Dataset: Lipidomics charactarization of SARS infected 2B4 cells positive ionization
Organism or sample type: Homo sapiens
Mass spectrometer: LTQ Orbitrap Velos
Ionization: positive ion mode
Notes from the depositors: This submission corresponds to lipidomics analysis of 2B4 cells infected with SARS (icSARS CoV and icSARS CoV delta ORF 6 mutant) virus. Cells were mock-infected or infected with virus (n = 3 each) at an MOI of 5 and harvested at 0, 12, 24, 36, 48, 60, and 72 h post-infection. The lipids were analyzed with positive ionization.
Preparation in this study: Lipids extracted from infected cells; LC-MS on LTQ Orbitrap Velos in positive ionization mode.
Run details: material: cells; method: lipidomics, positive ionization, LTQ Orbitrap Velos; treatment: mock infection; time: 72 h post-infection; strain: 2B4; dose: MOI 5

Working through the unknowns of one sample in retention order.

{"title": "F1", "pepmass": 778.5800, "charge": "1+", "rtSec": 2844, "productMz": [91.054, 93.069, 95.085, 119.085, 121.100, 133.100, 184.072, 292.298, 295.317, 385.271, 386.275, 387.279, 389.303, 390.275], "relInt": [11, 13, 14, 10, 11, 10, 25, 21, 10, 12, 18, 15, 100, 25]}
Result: Small ions: 133.100 C10H13+, 121.100 C9H13+, 119.085 C9H11+, 95.085 C7H11+, 93.069 C7H9+, 91.054 C7H7+. No confident formula. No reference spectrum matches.

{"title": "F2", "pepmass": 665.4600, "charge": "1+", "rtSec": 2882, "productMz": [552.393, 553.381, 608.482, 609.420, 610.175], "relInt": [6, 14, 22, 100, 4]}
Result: Ion formula probably C42H64O4P+. The selected precursor is its M+2 isotope peak. Confidence 0.52.

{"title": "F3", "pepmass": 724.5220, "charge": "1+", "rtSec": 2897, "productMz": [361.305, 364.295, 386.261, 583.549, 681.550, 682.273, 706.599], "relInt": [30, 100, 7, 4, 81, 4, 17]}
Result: Ion formula probably C41H75NO7P+. A better scan would help confirm this.

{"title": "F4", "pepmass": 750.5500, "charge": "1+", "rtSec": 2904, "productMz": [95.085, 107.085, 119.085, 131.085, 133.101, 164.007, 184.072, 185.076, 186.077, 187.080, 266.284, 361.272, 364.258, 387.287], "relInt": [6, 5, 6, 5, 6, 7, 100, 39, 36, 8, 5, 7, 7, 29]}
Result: Small ions: 133.101 C10H13+, 119.085 C9H11+, 107.085 C8H11+, 95.085 C7H11+. No confident formula. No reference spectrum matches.

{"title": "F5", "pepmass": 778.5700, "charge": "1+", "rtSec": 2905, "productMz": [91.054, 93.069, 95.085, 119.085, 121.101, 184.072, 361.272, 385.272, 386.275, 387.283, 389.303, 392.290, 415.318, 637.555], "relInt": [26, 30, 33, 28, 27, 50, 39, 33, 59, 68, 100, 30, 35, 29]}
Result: Ion formula probably C45H81NO7P+. Confidence 0.59.
Peak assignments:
- 637.555 C43H73O3+ loss of C2H8NO4P
- 415.318 C27H43O3+
- 392.290 C20H43NO4P+
- 389.303 C25H41O3+
- 385.272 C25H37O3+
- 361.272 C23H37O3+
- 184.072 C5H15NO4P+
- 121.101 C9H13+
- 119.085 C9H11+
- 95.085 C7H11+
- 93.069 C7H9+
- 91.054 C7H7+

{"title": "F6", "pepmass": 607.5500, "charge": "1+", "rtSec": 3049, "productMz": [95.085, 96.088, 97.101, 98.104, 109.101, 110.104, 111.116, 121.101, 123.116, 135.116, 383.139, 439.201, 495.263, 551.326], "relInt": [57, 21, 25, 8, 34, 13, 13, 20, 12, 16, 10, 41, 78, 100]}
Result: Small ions: 135.116 C10H15+, 123.116 C9H15+, 121.101 C9H13+, 111.116 C8H15+, 109.101 C8H13+, 97.101 C7H13+, 95.085 C7H11+. No confident formula. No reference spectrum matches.

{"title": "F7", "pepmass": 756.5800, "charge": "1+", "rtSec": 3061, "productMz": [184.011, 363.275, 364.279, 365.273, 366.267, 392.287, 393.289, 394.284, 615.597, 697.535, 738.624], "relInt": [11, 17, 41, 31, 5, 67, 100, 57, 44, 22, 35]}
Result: No confident formula. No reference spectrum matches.

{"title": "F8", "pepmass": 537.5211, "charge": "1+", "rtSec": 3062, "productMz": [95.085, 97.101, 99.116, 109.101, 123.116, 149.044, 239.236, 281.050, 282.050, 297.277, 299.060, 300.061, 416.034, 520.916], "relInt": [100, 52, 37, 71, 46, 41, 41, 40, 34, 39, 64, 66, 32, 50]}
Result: Small ions: 123.116 C9H15+, 109.101 C8H13+, 99.116 C7H15+, 97.101 C7H13+, 95.085 C7H11+. No confident formula. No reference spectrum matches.

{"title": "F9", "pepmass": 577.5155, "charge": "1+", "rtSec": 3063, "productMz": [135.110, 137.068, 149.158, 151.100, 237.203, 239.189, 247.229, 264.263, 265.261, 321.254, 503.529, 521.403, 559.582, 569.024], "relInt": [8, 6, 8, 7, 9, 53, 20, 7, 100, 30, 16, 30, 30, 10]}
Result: The ion is C37H69O4+. A better scan would help confirm this. Some main peaks are unassigned, so the spectrum may be mixed.

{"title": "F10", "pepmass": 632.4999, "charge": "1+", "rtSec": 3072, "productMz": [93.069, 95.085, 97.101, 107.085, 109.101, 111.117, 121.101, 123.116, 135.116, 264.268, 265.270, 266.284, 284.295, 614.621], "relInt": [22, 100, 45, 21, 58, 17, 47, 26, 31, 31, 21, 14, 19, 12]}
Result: Ranked ion formulas (unconfirmed): C42H66NO3+ 0.62. Assuming C42H66NO3+: fragments: 284.295 C18H38NO+, 264.268 C18H34N+, 135.116 C10H15+, 123.116 C9H15+, 121.101 C9H13+, 111.117 C8H15+, 109.101 C8H13+, 107.085 C8H11+, 97.101 C7H13+, 95.085 C7H11+, 93.069 C7H9+. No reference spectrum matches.

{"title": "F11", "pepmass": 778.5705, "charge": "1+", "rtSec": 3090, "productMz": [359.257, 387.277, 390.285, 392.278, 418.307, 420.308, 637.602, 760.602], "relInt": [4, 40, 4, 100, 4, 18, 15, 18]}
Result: A weak lead: PE 40:4, C45H82NO8P, [M+H-H2O]+. A better scan would help confirm this. Confidence 0.65.
Peak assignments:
- 420.308 C25H42NO4+
- 392.278 C23H38NO4+
- 359.257 C23H35O3+

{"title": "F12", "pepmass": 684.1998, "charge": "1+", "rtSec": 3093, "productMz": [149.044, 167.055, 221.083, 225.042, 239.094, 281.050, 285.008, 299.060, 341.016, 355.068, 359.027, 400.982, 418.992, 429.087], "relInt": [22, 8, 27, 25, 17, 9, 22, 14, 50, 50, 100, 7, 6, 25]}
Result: Reads as siloxane background ion. Confidence 0.95.

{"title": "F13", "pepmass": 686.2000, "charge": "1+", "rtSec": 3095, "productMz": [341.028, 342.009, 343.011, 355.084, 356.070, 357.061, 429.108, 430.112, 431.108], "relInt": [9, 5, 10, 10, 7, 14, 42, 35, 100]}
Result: Reads as siloxane background ion. A better scan would help confirm this. Confidence 0.93.

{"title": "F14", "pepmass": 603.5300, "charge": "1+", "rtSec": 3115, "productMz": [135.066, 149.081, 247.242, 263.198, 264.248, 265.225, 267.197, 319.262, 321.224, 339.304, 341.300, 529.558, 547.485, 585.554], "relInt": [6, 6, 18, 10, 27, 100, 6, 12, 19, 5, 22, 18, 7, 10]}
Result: The ion is C39H71O4+. A better scan would help confirm this.

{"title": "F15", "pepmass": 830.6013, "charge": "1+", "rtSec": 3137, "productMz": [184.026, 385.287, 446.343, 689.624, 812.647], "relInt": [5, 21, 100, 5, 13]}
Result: Ion formula probably C49H85NO7P+. A better scan would help confirm this.

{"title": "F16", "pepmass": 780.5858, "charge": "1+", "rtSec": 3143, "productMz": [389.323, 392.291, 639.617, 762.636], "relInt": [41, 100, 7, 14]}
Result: Ion formula probably C45H83NO7P+. Confidence 0.82.
Peak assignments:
- 392.291 C20H43NO4P+

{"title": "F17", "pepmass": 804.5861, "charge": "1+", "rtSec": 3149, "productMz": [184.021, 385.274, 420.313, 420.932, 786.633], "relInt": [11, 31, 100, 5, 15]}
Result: Ion formula probably C47H83NO7P+. Confidence 0.62.
Peak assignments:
- 385.274 C25H37O3+

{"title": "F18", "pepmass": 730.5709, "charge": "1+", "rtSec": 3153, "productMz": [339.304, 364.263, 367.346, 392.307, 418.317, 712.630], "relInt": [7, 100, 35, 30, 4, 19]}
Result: The ion is C41H81NO7P+. A better scan would help confirm this.

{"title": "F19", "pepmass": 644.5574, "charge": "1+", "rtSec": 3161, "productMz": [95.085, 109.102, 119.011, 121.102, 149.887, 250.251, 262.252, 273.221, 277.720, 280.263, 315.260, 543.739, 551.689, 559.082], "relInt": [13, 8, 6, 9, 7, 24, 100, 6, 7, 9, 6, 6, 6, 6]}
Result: Ion formula probably C41H74NO4+. A better scan would help confirm this. Confidence 0.78.
Peak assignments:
- 280.263 C18H34NO+
- 262.252 C18H32N+
- 95.085 C7H11+

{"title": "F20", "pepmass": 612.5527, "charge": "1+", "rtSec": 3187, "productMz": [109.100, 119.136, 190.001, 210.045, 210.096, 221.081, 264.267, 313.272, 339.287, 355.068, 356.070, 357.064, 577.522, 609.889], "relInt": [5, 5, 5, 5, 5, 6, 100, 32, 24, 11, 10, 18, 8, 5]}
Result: The ion is C37H74NO5+. A better scan would help confirm this. Confidence 0.98.
Peak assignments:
- 339.287 C21H39O3+
- 313.272 C19H37O3+
- 264.267 C18H34N+
- 109.100 C8H13+

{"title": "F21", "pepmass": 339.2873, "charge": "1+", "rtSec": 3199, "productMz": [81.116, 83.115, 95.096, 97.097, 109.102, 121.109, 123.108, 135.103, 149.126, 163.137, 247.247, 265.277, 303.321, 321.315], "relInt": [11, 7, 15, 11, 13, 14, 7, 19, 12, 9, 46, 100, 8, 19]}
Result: The ion is C21H39O3+. A better scan would help confirm this. Some main peaks are unassigned, so the spectrum may be mixed.

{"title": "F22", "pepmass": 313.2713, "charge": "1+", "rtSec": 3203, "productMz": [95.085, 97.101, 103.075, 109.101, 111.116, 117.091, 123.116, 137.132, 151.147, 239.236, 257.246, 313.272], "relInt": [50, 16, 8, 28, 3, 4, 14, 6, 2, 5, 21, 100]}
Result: Probably MG 16:0, C19H38O4, as [M+H-H2O]+. Confidence 0.73.
Peak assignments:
- 313.272 C19H37O3+ (precursor)
- 257.246 C16H33O2+ loss of C3H4O
- 239.236 C16H31O+ loss of C3H6O2
- 151.147 C11H19+ loss of C8H18O3
- 137.132 C10H17+ loss of C9H20O3
- 123.116 C9H15+ loss of C10H22O3
- 117.091 C6H13O2+ loss of C13H24O
- 111.116 C8H15+
- 109.101 C8H13+
- 103.075 C5H11O2+
- 97.101 C7H13+
- 95.085 C7H11+

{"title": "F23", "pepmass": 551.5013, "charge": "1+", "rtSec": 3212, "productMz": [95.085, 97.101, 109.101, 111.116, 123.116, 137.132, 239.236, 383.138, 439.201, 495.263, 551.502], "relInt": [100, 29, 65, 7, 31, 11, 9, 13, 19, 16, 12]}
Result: The ion is C35H67O4+. Confidence 1.00.
Peak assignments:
- 551.502 C35H67O4+ (precursor)
- 239.236 C16H31O+
- 137.132 C10H17+
- 123.116 C9H15+
- 111.116 C8H15+
- 109.101 C8H13+
- 97.101 C7H13+
- 95.085 C7H11+

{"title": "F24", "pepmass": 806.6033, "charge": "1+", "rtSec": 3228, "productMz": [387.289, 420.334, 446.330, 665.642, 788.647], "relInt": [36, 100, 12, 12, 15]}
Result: The ion is C47H85NO7P+. A better scan would help confirm this. Confidence 0.91.
Peak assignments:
- 387.289 C25H39O3+

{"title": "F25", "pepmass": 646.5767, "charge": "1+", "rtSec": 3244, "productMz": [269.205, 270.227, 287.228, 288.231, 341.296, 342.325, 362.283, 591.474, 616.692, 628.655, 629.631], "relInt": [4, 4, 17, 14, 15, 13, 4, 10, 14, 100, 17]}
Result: Ion formula probably C41H76NO4+. A better scan would help confirm this. Some main peaks are unassigned, so the spectrum may be mixed.

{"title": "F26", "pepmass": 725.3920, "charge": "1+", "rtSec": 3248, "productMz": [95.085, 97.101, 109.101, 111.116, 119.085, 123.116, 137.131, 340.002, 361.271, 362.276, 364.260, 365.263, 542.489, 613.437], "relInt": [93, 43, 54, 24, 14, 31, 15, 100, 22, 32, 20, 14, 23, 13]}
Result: Small ions: 137.131 C10H17+, 123.116 C9H15+, 119.085 C9H11+, 111.116 C8H15+, 109.101 C8H13+, 97.101 C7H13+, 95.085 C7H11+. No confident formula. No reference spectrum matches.

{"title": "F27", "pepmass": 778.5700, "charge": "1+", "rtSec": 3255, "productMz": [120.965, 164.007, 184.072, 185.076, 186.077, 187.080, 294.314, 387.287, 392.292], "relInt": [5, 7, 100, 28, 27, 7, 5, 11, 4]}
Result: The ion is C45H81NO7P+. A better scan would help confirm this. Confidence 0.93.
Peak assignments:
- 387.287 C25H39O3+
- 294.314 C20H40N+
- 184.072 C5H15NO4P+

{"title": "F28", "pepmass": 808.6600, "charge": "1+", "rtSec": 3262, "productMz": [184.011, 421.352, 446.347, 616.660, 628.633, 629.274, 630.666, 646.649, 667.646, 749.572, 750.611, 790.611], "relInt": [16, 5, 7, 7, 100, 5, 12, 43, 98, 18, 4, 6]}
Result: The ion is C48H90NO8+. A better scan would help confirm this. Confidence 0.93.
Peak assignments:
- 646.649 C43H84NO2+ loss of C5H6O6
- 421.352 C23H49O6+

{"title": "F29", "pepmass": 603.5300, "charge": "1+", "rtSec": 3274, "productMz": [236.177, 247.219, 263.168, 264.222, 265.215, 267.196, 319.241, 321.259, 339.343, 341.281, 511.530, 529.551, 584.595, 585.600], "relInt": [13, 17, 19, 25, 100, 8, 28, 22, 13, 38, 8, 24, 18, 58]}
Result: The ion is C39H71O4+. A better scan would help confirm this.
